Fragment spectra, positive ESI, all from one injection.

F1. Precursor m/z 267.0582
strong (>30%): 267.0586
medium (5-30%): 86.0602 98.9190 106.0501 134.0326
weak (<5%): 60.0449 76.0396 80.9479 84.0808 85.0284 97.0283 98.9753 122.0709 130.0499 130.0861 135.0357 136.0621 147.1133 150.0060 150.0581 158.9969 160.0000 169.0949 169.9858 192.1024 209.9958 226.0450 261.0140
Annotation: The ion at 134.0326 would be the monomer if this is a proton-bound dimer. Low-mass fragments fit 130.0499 C5H8NO3+, 106.0501 C3H8NO3+, 97.0283 C5H5O2+, 86.0602 C4H8NO+, 85.0284 C4H5O2+, 84.0808 C5H10N+, 76.0396 C2H6NO2+, 60.0449 C2H6NO+. tR 20 s.

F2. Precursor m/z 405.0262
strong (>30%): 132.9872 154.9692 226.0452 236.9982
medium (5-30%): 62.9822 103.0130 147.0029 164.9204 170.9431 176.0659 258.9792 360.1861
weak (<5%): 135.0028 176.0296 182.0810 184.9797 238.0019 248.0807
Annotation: Formula candidates: C12H14N4O8PS+ (76% of fragment height). tR 21 s.

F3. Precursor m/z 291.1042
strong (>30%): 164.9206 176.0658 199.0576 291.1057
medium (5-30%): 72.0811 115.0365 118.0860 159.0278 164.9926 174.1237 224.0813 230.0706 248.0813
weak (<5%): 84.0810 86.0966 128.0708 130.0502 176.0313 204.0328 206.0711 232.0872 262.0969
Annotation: Low-mass fragments fit 118.0860 C5H12NO2+, 72.0811 C4H10N+. tR 23 s.

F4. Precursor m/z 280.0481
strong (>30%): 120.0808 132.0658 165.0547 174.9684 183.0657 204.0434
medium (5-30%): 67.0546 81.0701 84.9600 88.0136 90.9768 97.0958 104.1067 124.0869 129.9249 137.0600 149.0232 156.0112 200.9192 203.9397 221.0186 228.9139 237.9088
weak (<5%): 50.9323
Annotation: Low-mass fragments fit 137.0600 C8H9O2+, 132.0658 C5H10NO3+, 120.0808 C8H10N+, 81.0701 C6H9+, 67.0546 C5H7+. Often a marker: 120.0808 (phenylalanine immonium); isomers are possible. tR 48 s.

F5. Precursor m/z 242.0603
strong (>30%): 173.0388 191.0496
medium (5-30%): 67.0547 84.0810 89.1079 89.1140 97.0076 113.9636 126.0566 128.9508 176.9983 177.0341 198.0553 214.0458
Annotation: Low-mass fragments fit 84.0810 C5H10N+, 67.0547 C5H7+. tR 74 s.

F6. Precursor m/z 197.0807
strong (>30%): 174.9849 179.0703 [C10H11O3+ (loss of H2O)]
medium (5-30%): 85.0285 [C4H5O2+] 86.9732 89.0595 [C4H9O2+] 95.0855 [C7H11+] 113.9635 123.0439 [C7H7O2+ (loss of C3H6O2)] 126.9554 151.0755 [C9H11O2+ (loss of CH2O2)] 161.0599 [C10H9O2+ (loss of 2 H2O)]
weak (<5%): 56.9652 84.9598 92.0429 119.9931 137.0597 151.0392 151.1127
Annotation: C10H13O4+; most likely C10H12O4 as [M+H]+. No structure assigned. Estimated probability 0.78. tR 75 s.
Structure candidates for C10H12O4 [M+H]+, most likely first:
Divaric acid, CCCc1cc(O)cc(O)c1C(=O)O (0.10)
none of these (0.90)

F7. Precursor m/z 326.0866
strong (>30%): 150.0551 [C8H8NO2+] 302.9840
medium (5-30%): 85.0286 [C4H5O2+] 141.0183 [C6H5O4+] 223.0283 241.0385 274.9058 298.9352 320.9958
weak (<5%): 131.0345 223.1642 226.9172
Annotation: C14H16NO8+; most likely C14H15NO8 as [M+H]+. No structure assigned. Estimated probability 0.76. tR 82 s.

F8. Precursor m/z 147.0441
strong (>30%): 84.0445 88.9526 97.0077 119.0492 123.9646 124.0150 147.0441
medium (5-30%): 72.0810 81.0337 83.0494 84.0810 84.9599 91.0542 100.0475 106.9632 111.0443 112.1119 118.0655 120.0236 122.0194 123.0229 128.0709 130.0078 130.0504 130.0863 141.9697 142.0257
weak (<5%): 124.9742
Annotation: Precursor loses CO to 119.0492. Low-mass fragments fit 91.0542 C7H7+, 84.0810 C5H10N+, 84.0445 C4H6NO+, 83.0494 C5H7O+, 81.0337 C5H5O+, 72.0810 C4H10N+. Often a marker: 91.0542 (benzyl or tropylium), 84.0810 (lysine or pipecolate immonium), 84.0445 (glutamate or glutamine fragment); isomers are possible. tR 84 s.

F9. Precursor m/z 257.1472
strong (>30%): 140.0682 [C5H11NNaO2+]
medium (5-30%): 84.9597 89.0595 [C4H9O2+] 147.0324 189.0443 207.0537 217.0387 234.9535 235.0485 257.1467 [C10H22N2NaO4+ precursor]
Annotation: Ion formula C10H22N2NaO4+; adduct and structure open. A better scan would help confirm this. Estimated probability 0.96. tR 90 s.

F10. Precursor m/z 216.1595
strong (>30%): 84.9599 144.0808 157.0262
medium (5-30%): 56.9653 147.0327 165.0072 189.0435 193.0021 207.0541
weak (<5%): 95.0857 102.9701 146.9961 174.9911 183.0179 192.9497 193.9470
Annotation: Ion formula C11H22NO3+; adduct and structure open. A better scan would help confirm this. Some main peaks are unassigned, so the spectrum may be mixed. tR 93 s.

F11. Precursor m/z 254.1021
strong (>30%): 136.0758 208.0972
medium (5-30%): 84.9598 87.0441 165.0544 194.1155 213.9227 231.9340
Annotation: Precursor loses CH2O2 to 208.0972. Formula candidates: C12H16NO5+ (49% of fragment height). The first would be C12H15NO5 as [M+H]+. If C12H16NO5+: fragments: 208.0972 C11H14NO3+, 165.0544 C9H9O3+, 136.0758 C8H10NO+, 87.0441 C4H7O2+. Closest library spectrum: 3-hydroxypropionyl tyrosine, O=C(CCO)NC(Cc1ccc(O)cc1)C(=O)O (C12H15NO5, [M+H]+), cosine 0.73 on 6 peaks; too weak to name it. tR 93 s.

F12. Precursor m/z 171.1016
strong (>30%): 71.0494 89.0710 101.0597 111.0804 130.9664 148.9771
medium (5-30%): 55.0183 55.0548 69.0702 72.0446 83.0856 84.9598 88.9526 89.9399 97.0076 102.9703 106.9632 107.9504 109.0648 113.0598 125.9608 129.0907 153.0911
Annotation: Ion formula C9H15O3+; adduct and structure open. tR 96 s.

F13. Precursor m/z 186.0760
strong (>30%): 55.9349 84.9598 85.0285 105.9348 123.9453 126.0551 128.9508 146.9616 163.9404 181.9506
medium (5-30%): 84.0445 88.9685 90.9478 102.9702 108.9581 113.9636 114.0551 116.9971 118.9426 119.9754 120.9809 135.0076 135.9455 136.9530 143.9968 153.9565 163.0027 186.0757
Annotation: Best ion formula, uncertain: C8H12NO4+. This ion alone may not settle the call. Some main peaks are unassigned, so the spectrum may be mixed. tR 105 s.

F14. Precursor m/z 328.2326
strong (>30%): 89.0598 [C4H9O2+] 133.0858 [C6H13O3+] 223.0278 283.1748 [C12H27O7+ (loss of C2H7N)]
medium (5-30%): 177.1122 [C8H17O4+] 205.0170 241.0383 304.9808 305.0157
weak (<5%): 134.0905 146.1434 192.9636 284.1776 322.9941
Annotation: Tentatively CCOCCOCCOCCOCCOCCOCCO (C14H30O7, [M+NH4]+). Likely class: Organooxygen compounds. Estimated probability 0.60. tR 107 s.
Structure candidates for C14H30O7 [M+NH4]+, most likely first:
CCOCCOCCOCCOCCOCCOCCO (0.60)
none of these (0.40)

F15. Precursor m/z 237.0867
strong (>30%): 94.0651 [C6H8N+] 146.0601 [C9H8NO+ (loss of C2H5NO3)] 174.0552 [C10H8NO2+ (loss of CH5NO2)] 213.9227
medium (5-30%): 55.9350 116.0344 [C4H6NO3+] 144.0295 [C5H6NO4+ (loss of C6H7N)] 169.9330 172.9429 183.9120 190.9537 192.0655 [C10H10NO3+ (loss of CH3NO)] 201.9227 203.9383 213.9695
weak (<5%): 82.9885 88.0394 [C3H6NO2+] 90.9769 195.9584 219.9344 231.9336 237.0868 [C11H13N2O4+ precursor]
Annotation: Best ion formula, uncertain: C11H13N2O4+. This ion alone may not settle the call. Estimated probability 0.61. tR 137 s.

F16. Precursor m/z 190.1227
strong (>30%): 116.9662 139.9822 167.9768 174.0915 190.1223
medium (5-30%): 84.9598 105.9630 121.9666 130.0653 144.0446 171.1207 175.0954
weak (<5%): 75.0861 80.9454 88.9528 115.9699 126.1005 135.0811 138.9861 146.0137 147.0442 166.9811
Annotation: Best ion formula, uncertain: C12H16NO+. This ion alone may not settle the call. Some main peaks are unassigned, so the spectrum may be mixed. tR 154 s.

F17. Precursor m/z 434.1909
strong (>30%): 104.1069 [C5H14NO+] 375.1183 [C14H25NaO8P+ (loss of C3H9N)]
medium (5-30%): 86.0964 [C5H12N+] 123.0438 [C7H7O2+] 146.9819 [C2H5NaO4P+] 163.0391 [C9H7O3+] 229.1434 [C12H21O4+] 251.1249 [C12H20NaO4+] 257.0804 258.0843 376.1210 434.1927 [C17H34NNaO8P+ precursor]
Annotation: Tentatively the lipid LPC 9:1;O (C17H34NO8P, [M+Na]+). Estimated probability 0.91. tR 162 s.

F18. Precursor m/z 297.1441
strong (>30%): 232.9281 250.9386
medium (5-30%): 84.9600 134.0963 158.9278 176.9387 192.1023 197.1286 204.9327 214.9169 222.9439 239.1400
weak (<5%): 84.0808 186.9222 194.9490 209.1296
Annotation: Best ion formula, uncertain: C14H21N2O5+. The call may need more than this one scan. Some main peaks are unassigned, so the spectrum may be mixed. tR 166 s.

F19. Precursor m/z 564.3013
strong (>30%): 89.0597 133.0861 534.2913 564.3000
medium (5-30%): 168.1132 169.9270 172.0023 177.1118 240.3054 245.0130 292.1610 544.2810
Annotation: Precursor loses CH2O to 534.2913. Low-mass fragments fit 168.1132 C8H14N3O+, 133.0861 C6H13O3+, 89.0597 C4H9O2+. Often a marker: 133.0861 (polyethylene glycol unit), 89.0597 (polyethylene glycol unit); isomers are possible. tR 180 s.
